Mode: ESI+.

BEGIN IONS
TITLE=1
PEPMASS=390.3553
71.0891 4
83.0864 5 C6H11+
88.1130 4
95.0846 4
97.1004 5 C7H13+
111.1158 4
135.1150 6
137.1335 3
149.1337 5 C11H17+
193.1575 6 C13H21O+
225.1786 4
239.2006 4
249.2271 4
255.2281 4
301.2914 5 C22H37+
306.1830 5
309.3147 5 C21H41O+
319.2965 16
337.3094 100 C22H41O2+
355.3204 17 C22H43O3+
373.3283 53
390.3539 12 precursor
END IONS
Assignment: Likely formula C22H44O4 ([M+NH4]+, ion C22H48NO4+). RT 70 s.

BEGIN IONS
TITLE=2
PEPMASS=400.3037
57.0698 3
88.1134 25
89.0598 6
91.0565 3
93.0672 2
102.1265 2
121.0668 12
133.0874 9
147.0782 4
165.0920 18 C10H13O2+
177.1185 4
199.0713 3
209.1173 9 C12H17O3+
233.1902 4
256.9624 2
271.1529 100 C14H23O5+
299.1702 4
300.1619 5
339.9792 2
341.1769 7
347.2862 8
383.2812 93 C22H39O5+
END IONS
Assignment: Best ion formula, uncertain: C22H42NO5+. This ion alone may not settle the call. RT 71 s.

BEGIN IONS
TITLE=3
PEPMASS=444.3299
89.0607 2
121.0646 5 C8H9O+
133.0855 4
165.0883 6
209.1168 3 C12H17O3+
233.1902 4 C16H25O+
277.2157 5
315.1799 32 C16H27O6+
321.2426 2
427.3038 56 C24H43O6+
444.3297 100 precursor
END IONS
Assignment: Likely CC(C)(C)CC(C)(C)c1ccc(OCCOCCOCCOCCOCCO)cc1 (C24H42O6, [M+NH4]+). Class: Benzene and substituted derivatives. RT 71 s.
Candidates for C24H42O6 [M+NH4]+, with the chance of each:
- CC(C)(C)CC(C)(C)c1ccc(OCCOCCOCCOCCOCCO)cc1 0.74
- CCCCCC(C)(C)c1ccc(OCCOCCOCCOCCOCCO)cc1 0.05
- none of these 0.21

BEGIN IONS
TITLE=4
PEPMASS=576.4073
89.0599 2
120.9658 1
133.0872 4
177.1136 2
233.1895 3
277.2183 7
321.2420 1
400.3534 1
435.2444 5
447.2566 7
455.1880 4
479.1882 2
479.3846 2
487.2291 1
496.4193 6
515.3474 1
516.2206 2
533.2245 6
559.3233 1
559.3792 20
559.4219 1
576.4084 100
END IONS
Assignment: The ion is C30H58NO9+. This scan alone may not settle the call. RT 72 s.

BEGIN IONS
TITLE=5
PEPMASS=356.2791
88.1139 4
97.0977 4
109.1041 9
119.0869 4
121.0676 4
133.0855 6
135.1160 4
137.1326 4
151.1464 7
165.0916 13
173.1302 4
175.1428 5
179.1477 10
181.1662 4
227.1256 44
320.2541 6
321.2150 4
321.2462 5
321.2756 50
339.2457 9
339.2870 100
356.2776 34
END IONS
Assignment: Best ion formula, uncertain: C20H38NO4+. This scan alone may not settle the call. Much of the strong signal is not assigned to this ion. RT 73 s.

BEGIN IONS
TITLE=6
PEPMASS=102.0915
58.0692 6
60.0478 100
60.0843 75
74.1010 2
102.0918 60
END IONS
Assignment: Best ion formula, uncertain: C5H12NO+. RT 75 s.

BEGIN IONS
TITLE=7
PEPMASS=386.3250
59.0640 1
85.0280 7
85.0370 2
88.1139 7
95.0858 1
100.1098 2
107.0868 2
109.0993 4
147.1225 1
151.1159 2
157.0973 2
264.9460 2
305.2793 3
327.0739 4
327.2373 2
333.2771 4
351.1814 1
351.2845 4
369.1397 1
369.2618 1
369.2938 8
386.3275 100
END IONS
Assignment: Best ion formula, uncertain: C22H44NO4+. This scan alone may not settle the call. RT 75 s.

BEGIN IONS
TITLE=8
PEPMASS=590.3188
104.1075 3 C5H14NO+
146.9807 3
385.2729 3
407.2559 3
447.2571 2
531.2451 51 C27H41NaO7P+
573.4001 7
590.3192 100 precursor
END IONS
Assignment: Likely the lipid LPC 22:6 (C30H50NO7P, [M+Na]+). RT 77 s.

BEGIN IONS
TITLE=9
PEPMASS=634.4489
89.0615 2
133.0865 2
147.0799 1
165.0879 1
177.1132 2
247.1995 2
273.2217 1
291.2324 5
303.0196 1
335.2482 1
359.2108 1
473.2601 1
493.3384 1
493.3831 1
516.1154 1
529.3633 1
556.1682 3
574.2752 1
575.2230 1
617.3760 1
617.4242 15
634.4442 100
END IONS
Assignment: Losses from the precursor: NH3 to 617.4242. Low-mass fragments fit 133.0865 C6H13O3+. RT 77 s.

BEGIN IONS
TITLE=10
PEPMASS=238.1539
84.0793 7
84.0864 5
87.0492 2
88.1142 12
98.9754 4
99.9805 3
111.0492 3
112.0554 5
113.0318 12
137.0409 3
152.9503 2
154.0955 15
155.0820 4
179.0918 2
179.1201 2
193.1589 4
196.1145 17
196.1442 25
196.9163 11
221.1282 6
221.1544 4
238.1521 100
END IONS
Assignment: Losses from the precursor: NH3 to 221.1282, C2H2O to 196.1442. RT 78 s.

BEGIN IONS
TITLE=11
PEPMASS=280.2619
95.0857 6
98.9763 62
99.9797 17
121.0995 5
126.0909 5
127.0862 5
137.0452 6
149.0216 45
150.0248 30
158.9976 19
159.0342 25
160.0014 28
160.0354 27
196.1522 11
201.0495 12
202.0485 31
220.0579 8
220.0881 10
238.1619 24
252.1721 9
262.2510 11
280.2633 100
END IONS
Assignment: Best ion formula, uncertain: C18H34NO+. This scan alone may not settle the call. RT 80 s.

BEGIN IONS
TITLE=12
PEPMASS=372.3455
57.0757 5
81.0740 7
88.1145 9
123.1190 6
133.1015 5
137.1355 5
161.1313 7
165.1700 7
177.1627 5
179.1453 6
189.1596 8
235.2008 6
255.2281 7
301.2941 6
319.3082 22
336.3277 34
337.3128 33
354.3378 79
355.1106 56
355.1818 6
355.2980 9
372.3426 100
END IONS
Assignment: Losses from the precursor: H2O to 354.3378, 2 H2O to 336.3277. Low-mass fragments fit 133.1015 C10H13+. RT 81 s.

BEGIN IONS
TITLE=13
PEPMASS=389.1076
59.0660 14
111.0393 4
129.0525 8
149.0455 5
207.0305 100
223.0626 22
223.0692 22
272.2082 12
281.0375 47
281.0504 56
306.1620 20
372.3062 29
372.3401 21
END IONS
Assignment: Likely siloxane background ion. This scan alone may not settle the call. RT 81 s.

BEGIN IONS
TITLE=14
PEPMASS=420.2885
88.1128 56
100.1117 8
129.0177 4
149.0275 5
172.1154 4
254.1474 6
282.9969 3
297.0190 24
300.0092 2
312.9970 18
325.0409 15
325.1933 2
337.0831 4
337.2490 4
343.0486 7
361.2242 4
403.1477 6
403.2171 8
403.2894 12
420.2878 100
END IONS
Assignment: Low-mass fragments fit 100.1117 C6H14N+, 88.1128 C5H14N+. RT 81 s.

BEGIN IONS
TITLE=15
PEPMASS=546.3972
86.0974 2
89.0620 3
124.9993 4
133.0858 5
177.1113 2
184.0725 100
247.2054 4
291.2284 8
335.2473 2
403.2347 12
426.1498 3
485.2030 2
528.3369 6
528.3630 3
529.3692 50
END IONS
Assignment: No annotation. RT 84 s.

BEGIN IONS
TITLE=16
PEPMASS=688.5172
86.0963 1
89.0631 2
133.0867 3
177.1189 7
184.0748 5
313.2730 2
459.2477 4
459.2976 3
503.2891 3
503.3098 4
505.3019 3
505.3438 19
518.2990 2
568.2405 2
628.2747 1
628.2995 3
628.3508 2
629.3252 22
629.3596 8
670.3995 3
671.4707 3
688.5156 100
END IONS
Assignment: Low-mass fragments fit 133.0867 C6H13O3+, 86.0963 C5H12N+. RT 85 s.

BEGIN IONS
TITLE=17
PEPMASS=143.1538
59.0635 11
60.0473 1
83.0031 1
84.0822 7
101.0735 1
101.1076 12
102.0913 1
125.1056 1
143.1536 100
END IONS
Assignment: Likely formula C8H18N2 ([M+H]+, ion C8H19N2+). RT 86 s.

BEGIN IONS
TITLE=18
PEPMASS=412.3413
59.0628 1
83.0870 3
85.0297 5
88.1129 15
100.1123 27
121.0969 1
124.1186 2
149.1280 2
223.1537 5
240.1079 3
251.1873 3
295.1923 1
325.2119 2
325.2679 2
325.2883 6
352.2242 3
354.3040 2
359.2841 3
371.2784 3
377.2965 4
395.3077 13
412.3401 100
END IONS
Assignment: Low-mass fragments fit 149.1280 C6H17N2O2+, 121.0969 C4H13N2O2+, 100.1123 C6H14N+, 88.1129 C5H14N+. RT 86 s.

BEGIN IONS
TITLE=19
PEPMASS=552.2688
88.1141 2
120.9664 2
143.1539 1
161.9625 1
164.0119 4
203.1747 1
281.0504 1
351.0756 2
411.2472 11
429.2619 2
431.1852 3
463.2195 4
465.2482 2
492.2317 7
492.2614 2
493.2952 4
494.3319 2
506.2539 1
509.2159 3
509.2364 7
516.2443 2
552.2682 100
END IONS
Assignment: Best ion formula, uncertain: C26H44NNaO8P+. This scan alone may not settle the call. RT 87 s.

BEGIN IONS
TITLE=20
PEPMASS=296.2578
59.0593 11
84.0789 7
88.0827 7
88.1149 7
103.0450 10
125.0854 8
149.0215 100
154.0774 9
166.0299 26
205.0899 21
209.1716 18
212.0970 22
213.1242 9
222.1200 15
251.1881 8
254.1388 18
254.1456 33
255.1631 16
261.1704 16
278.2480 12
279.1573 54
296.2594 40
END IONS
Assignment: Best ion formula, uncertain: C18H34NO2+. RT 88 s.

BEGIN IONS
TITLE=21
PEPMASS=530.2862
103.0392 6 C4H7O3+
119.0872 2
157.0491 2
157.1006 2
159.1194 1
197.0774 2
203.1768 2
244.0500 3
269.2203 3
330.2762 2
330.2925 2
367.1857 3
389.2668 63 C24H37O4+
442.1692 3
470.1889 2
471.2589 4
486.1305 3
495.3904 1
513.3141 3
530.2883 100 precursor
END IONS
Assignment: Best ion formula, uncertain: C26H45NO8P+. This scan alone may not settle the call. RT 90 s.

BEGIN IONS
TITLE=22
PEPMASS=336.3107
57.0724 8
71.0883 4
85.1046 7
89.0600 3
119.0871 3
133.0833 5
151.0950 16
165.1319 3
319.2851 100 C18H39O4+
336.3145 30 precursor
END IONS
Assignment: Best ion formula, uncertain: C18H42NO4+. This spectrum alone may not be enough to confirm it. RT 91 s.
Candidates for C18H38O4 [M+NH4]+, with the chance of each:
- Triethylene Glycol Monododecyl Ether, CCCCCCCCCCCCOCCOCCOCCO 0.43
- none of these 0.57

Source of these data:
Organism or sample type: Mus musculus
Sample metadata: enos background: +/+; health: diabetic; genotype: db/db; material: kidney
Study: Metabolomics Workbench ST000672 - GNPS - Diabetic Microvascular Plasma/Tissue Comparison (part II)
Repository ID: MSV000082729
